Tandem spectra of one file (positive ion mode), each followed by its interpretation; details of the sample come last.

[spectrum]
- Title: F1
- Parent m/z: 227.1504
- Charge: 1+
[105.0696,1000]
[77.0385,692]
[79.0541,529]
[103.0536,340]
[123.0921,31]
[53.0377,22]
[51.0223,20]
Tentative formulas, best first: C10H19N4O2+ 0.22. Small ions: 105.0696 C8H9+, 103.0536 C8H7+, 79.0541 C6H7+, 77.0385 C6H5+. Elutes at 3.2 min.

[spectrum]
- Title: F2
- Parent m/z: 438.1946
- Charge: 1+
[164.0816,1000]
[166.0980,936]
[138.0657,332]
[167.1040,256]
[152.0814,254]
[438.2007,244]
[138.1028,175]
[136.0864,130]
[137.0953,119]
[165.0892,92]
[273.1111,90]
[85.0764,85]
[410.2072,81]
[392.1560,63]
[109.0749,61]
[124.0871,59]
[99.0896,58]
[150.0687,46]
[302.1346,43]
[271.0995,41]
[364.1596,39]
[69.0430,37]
Tentative formulas, best first: C23H28N5O2S+ 0.14. Small ions: 85.0764 C4H9N2+. Elutes at 3.1 min.

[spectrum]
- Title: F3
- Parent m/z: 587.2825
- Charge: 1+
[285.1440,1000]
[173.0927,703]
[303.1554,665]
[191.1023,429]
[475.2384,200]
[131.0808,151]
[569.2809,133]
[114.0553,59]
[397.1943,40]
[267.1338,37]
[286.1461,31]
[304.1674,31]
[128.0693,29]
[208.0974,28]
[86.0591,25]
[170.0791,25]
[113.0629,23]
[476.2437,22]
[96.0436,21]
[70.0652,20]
Small ions: 131.0808 C5H11N2O2+, 114.0553 C5H8NO2+. Elutes at 3.0 min.

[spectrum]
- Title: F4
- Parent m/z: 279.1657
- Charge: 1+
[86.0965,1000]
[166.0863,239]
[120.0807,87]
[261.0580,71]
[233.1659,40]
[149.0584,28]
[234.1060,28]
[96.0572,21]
Tentative formulas, best first: C10H23N4O5+ 0.30. Small ions: 86.0965 C5H12N+. Often a marker: 86.0965 (leucine or isoleucine immonium); isomers are possible. Elutes at 2.9 min.

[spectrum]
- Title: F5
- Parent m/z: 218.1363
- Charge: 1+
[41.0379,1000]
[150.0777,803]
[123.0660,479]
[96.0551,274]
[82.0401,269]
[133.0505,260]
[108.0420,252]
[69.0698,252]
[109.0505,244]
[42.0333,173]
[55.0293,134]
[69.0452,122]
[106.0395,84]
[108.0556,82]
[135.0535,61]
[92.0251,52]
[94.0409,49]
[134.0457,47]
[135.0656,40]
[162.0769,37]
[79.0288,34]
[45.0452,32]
Small ions: 96.0551 C4H6N3+, 69.0452 C3H5N2+, 55.0293 C2H3N2+, 42.0333 C2H4N+, 41.0379 C3H5+. Elutes at 3.0 min.

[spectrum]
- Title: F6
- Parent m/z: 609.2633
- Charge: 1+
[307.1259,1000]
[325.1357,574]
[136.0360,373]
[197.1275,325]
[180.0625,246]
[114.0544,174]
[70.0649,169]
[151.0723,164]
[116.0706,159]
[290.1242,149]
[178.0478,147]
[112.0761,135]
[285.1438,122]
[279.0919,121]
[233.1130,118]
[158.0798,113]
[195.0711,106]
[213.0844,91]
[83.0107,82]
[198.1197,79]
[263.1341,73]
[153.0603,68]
Small ions: 116.0706 C5H10NO2+, 114.0544 C5H8NO2+, 112.0761 C6H10NO+, 70.0649 C4H8N+. Often a marker: 70.0649 (proline immonium); isomers are possible. Elutes at 3.0 min.

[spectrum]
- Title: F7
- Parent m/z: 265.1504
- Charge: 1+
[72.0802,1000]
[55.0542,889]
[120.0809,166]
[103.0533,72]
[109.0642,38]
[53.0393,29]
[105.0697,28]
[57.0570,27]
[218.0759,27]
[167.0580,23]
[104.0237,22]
Tentative formulas, best first: C9H21N4O5+ 0.09. Small ions: 72.0802 C4H10N+, 55.0542 C4H7+. Elutes at 3.0 min.

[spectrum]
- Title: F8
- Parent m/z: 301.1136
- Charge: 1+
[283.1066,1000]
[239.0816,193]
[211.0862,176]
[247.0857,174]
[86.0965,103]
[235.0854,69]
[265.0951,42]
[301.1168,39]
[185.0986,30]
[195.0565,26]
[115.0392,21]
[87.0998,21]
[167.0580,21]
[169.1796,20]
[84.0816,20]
Tentative formulas, best first: C14H18N2NaO4+ 0.10. Small ions: 86.0965 C5H12N+. Elutes at 2.9 min.

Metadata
Organism: Penicillium atrosanguineum
Acquired on: 6545 Q-TOF LC/MS
Preparation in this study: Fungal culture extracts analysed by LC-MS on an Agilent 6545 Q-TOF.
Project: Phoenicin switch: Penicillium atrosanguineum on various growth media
